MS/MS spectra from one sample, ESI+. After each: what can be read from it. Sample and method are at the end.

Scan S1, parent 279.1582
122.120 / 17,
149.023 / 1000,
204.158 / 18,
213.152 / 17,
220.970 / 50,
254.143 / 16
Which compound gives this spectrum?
C16H23O4+; most likely C16H22O4 as [M+H]+. No structure assigned. Likely class: Benzene and substituted derivatives. Eluted at 885 s.
Chance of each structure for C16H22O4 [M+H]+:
- Dibutyl phthalate, CCCCOC(=O)c1ccccc1C(=O)OCCCC: 26%
- Diisobutyl phthalate, CC(C)COC(=O)c1ccccc1C(=O)OCC(C)C: 7%
- Octyl hydrogen phthalate, CCCCCCCCOC(=O)c1ccccc1C(=O)O: 7%
- other: 60%
Assigned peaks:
- 149.023 C8H5O3+

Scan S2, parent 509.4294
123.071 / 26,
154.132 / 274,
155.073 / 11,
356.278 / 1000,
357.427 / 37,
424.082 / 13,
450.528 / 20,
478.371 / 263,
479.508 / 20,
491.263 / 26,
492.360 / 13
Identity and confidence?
[M+H]+ of C30H56N2O4; best candidate, uncertain: Bis(1,2,2,6,6-pentamethyl-4-piperidyl) sebacate, CN1C(C)(C)CC(OC(=O)CCCCCCCCC(=O)OC2CC(C)(C)N(C)C(C)(C)C2)CC1(C)C. Eluted at 865 s.
Assigned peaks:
- 356.278 C20H38NO4+

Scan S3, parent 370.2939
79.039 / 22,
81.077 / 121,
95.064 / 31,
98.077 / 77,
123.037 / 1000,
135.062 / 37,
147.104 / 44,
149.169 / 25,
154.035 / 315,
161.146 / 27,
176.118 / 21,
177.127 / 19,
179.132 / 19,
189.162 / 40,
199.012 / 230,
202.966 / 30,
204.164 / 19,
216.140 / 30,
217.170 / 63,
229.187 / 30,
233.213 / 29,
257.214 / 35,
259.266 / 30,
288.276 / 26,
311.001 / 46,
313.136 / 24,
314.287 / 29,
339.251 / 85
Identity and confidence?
Ion formula probably C21H40NO4+. This scan alone may not settle the call. Much of the strong signal is not assigned to this ion. Eluted at 890 s.

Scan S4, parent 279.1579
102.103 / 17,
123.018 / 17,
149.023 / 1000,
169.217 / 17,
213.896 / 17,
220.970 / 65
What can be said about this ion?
C16H23O4+; most likely C16H22O4 as [M+H]+. No structure assigned. Likely class: Benzene and substituted derivatives. Eluted at 843 s.
Chance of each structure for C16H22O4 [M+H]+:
- Diisobutyl phthalate, CC(C)COC(=O)c1ccccc1C(=O)OCC(C)C: 26%
- Octyl hydrogen phthalate, CCCCCCCCOC(=O)c1ccccc1C(=O)O: 6%
- Dibutyl phthalate, CCCCOC(=O)c1ccccc1C(=O)OCCCC: 6%
- other: 62%
Assigned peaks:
- 149.023 C8H5O3+

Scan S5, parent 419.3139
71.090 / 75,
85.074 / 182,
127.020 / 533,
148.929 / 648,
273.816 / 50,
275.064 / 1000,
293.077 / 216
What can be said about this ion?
Ion formula C26H43O4+; adduct and structure open. This scan alone may not settle the call. Much of the strong signal is not assigned to this ion. Eluted at 843 s.

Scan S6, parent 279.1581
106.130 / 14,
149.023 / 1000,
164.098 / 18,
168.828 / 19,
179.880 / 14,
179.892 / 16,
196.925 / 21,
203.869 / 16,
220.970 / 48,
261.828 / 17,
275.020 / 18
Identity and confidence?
C16H23O4+; most likely C16H22O4 as [M+H]+. No structure assigned. Eluted at 907 s.
Chance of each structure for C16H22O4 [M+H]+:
- Dibutyl phthalate, CCCCOC(=O)c1ccccc1C(=O)OCCCC: 30%
- Diisobutyl phthalate, CC(C)COC(=O)c1ccccc1C(=O)OCC(C)C: 11%
- MEHP, CCCCC(CC)COC(=O)c1ccccc1C(=O)O: 8%
- Octyl hydrogen phthalate, CCCCCCCCOC(=O)c1ccccc1C(=O)O: 5%
- other: 46%
Assigned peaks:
- 149.023 C8H5O3+

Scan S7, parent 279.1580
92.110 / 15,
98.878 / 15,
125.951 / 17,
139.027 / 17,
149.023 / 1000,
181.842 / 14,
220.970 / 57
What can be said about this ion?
C16H23O4+; most likely C16H22O4 as [M+H]+. No structure assigned. Likely class: Benzene and substituted derivatives. Eluted at 853 s.
Chance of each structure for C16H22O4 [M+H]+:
- Octyl hydrogen phthalate, CCCCCCCCOC(=O)c1ccccc1C(=O)O: 20%
- Diisobutyl phthalate, CC(C)COC(=O)c1ccccc1C(=O)OCC(C)C: 7%
- Dibutyl phthalate, CCCCOC(=O)c1ccccc1C(=O)OCCCC: 6%
- other: 67%
Assigned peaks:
- 149.023 C8H5O3+

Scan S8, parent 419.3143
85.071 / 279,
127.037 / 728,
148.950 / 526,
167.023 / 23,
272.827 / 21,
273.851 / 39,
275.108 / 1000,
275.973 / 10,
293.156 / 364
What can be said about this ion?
Ion formula probably C26H43O4+. This scan alone may not settle the call. Much of the strong signal is not assigned to this ion. Eluted at 907 s.

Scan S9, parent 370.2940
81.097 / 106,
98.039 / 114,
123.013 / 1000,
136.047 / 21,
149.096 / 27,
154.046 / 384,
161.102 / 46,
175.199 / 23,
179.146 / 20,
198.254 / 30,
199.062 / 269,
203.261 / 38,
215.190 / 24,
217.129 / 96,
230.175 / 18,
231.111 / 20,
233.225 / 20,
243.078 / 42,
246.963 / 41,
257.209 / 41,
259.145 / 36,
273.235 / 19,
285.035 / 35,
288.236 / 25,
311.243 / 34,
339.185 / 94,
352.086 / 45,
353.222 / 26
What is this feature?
Ion formula probably C21H40NO4+. This scan alone may not settle the call. Eluted at 879 s.

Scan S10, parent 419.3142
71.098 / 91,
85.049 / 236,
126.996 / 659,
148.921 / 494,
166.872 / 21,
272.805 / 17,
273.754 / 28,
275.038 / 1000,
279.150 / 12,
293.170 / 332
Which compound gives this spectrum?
Ion formula probably C26H43O4+. This scan alone may not settle the call. Much of the strong signal is not assigned to this ion. Eluted at 918 s.

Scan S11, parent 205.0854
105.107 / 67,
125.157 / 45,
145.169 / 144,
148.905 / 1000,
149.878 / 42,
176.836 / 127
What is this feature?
Ion formula probably C12H13O3+. This scan alone may not settle the call. Much of the strong signal is not assigned to this ion. Eluted at 883 s.

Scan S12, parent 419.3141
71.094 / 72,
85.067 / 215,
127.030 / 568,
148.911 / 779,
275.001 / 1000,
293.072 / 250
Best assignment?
Ion formula probably C26H43O4+. This scan alone may not settle the call. Much of the strong signal is not assigned to this ion. Eluted at 853 s.

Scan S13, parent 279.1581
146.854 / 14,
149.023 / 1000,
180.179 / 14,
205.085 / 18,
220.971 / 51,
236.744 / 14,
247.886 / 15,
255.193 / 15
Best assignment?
[M+H]+ of C16H22O4; a weak lead is Dibutyl phthalate, CCCCOC(=O)c1ccccc1C(=O)OCCCC or something close to it. Likely class: Benzene and substituted derivatives. Eluted at 896 s.
Chance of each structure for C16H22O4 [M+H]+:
- Dibutyl phthalate, CCCCOC(=O)c1ccccc1C(=O)OCCCC: 45%
- Octyl hydrogen phthalate, CCCCCCCCOC(=O)c1ccccc1C(=O)O: 6%
- Diisobutyl phthalate, CC(C)COC(=O)c1ccccc1C(=O)OCC(C)C: 6%
- Butyl isobutyl phthalate, CCCCOC(=O)c1ccccc1C(=O)OCC(C)C: 4%
- other: 39%
Assigned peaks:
- 149.023 C8H5O3+

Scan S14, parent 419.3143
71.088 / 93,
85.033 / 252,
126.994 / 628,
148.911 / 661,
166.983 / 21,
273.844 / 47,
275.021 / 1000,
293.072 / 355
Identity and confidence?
Ion formula probably C26H43O4+. This scan alone may not settle the call. Much of the strong signal is not assigned to this ion. Eluted at 885 s.

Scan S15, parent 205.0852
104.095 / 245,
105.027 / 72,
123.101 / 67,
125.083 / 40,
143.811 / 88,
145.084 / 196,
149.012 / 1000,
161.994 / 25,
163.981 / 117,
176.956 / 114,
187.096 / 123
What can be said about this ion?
Ion formula probably C12H13O3+. This scan alone may not settle the call. Much of the strong signal is not assigned to this ion. Eluted at 904 s.

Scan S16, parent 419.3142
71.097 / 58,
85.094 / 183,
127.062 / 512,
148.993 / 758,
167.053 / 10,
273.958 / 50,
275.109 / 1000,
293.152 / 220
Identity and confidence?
Ion formula probably C26H43O4+. This scan alone may not settle the call. Much of the strong signal is not assigned to this ion. Eluted at 863 s.

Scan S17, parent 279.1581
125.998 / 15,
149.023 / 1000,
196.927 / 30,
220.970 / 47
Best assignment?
C16H23O4+; most likely C16H22O4 as [M+H]+. No structure assigned. Eluted at 918 s.
Chance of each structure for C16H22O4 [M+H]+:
- Diisobutyl phthalate, CC(C)COC(=O)c1ccccc1C(=O)OCC(C)C: 26%
- Dibutyl phthalate, CCCCOC(=O)c1ccccc1C(=O)OCCCC: 7%
- Octyl hydrogen phthalate, CCCCCCCCOC(=O)c1ccccc1C(=O)O: 6%
- other: 61%
Assigned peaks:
- 149.023 C8H5O3+

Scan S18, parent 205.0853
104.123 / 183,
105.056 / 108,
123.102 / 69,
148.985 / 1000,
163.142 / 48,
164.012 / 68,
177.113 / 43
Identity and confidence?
Ion formula C12H13O3+; adduct and structure open. This scan alone may not settle the call. Much of the strong signal is not assigned to this ion. Eluted at 894 s.

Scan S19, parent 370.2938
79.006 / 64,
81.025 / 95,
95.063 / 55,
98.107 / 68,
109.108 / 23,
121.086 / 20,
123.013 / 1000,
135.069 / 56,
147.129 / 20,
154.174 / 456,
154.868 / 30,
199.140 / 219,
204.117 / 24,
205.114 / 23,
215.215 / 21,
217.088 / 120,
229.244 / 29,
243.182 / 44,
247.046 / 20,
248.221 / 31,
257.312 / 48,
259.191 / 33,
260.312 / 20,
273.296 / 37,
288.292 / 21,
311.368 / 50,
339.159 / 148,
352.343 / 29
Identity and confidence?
Ion formula probably C21H40NO4+. This scan alone may not settle the call. Much of the strong signal is not assigned to this ion. Eluted at 849 s.

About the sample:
MS platform: LTQ Velos ETD
Study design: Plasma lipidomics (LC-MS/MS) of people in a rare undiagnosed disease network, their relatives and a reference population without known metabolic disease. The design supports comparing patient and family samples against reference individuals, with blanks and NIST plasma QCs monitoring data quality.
Method: LC-MS/MS lipidomics positive mode
Run type: blank
Dataset: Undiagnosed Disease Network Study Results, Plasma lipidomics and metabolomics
